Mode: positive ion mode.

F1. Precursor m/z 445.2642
strong (>30%): 187.1063 [C8H15N2O3+] 206.1165 [C12H16NO2+]
medium (5-30%): 72.0831 86.0979 107.0491 [C7H7O+] 120.0812 [C8H10N+] 127.0856 [C6H11N2O+] 129.1024 [C6H13N2O+] 142.0858 [C7H12NO2+] 185.1637 [C10H21N2O+] 188.1089 201.1232 [C9H17N2O3+] 205.1330 [C12H17N2O+] 207.1199 215.1024 [C9H15N2O4+] 215.1373 [C10H19N2O3+] 220.1297 231.1685 [C11H23N2O3+] 276.2053 [C16H26N3O+] 277.1908 [C16H25N2O2+] 294.2179 [C16H28N3O2+] 425.2450 442.2684 443.2278
weak (<5%): 118.0854 [C5H12NO2+] 130.0506 136.0752 149.0596 [C9H9O2+] 161.0881 169.0948 173.0941 183.1116 223.1442 260.1256 338.1726 408.2048
Annotation: Ion C20H37N4O7+, likely [M+H]+ of C20H36N4O7; structure open. This scan alone may not settle the call. Estimated probability 0.88. Retention 3.1 min.
Candidates for C20H36N4O7 [M+H]+, with the chance of each: CC(C)CC(NC(=O)C(NC(=O)C(N)CC(=O)O)C(C)C)C(=O)NC(C(=O)O)C(C)C (in silico): 0.13; CCC(C)C(NC(=O)C(NC(=O)C(N)CC(=O)O)C(C)C)C(=O)NC(C(=O)O)C(C)C (in silico): 0.04; none of these: 0.83

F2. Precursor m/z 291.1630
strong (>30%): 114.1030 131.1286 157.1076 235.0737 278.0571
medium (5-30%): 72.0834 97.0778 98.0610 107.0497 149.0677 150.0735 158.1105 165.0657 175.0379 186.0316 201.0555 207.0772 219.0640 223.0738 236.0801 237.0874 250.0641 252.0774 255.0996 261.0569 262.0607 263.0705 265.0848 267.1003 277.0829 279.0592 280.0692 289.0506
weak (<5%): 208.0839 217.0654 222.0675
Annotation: Low-mass fragments fit 131.1286 C5H15N4+. Formula: undetermined. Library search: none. Retention 3.0 min.

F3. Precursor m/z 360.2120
strong (>30%): 86.0979 156.1014 [C8H14NO2+] 201.1217 [C9H17N2O3+]
medium (5-30%): 105.0335 [C7H5O+] 116.0699 [C5H10NO2+] 120.0807 [C8H10N+] 124.1122 [C8H14N+] 132.1003 138.0900 [C8H12NO+] 141.1005 142.0852 [C7H12NO2+] 155.1176 [C8H15N2O+] 163.0746 [C10H11O2+] 166.0845 172.1120 [C12H14N+] 183.1138 184.0937 200.1378 [C9H18N3O2+] 202.1241 217.1352
weak (<5%): 84.0838 87.0977 88.0414 91.0572 102.0565 113.1075 [C6H13N2+] 115.0510 137.0603 148.0735 169.1367 195.0918 203.1230 228.1530 229.1165 [C10H17N2O4+] 321.0749 325.1697
Annotation: Tentatively Asp-Leu-Ile, CCC(C)C(NC(=O)C(CC(C)C)NC(=O)C(N)CC(=O)O)C(=O)O or a related isomer (C16H29N3O6, [M+H]+). Estimated probability 0.51. Retention 3.1 min.
Candidates for C16H29N3O6 [M+H]+, with the chance of each: Asp-Ile-Ile, CCC(C)C(NC(=O)C(NC(=O)C(N)CC(=O)O)C(C)CC)C(=O)O: 0.11; Asp-Leu-Ile, CCC(C)C(NC(=O)C(CC(C)C)NC(=O)C(N)CC(=O)O)C(=O)O: 0.08; Asp-Leu-Leu, CC(C)CC(NC(=O)C(CC(C)C)NC(=O)C(N)CC(=O)O)C(=O)O: 0.07; Asp-Ile-Leu, CCC(C)C(NC(=O)C(N)CC(=O)O)C(=O)NC(CC(C)C)C(=O)O: 0.07; none of these: 0.67

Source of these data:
Source: Homo sapiens
Mass spectrometer: maXis
Preparation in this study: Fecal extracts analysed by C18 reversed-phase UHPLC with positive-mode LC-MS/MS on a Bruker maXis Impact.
Time: baseline
Material: feces
Treatment: baseline before ketone supplementation
Method: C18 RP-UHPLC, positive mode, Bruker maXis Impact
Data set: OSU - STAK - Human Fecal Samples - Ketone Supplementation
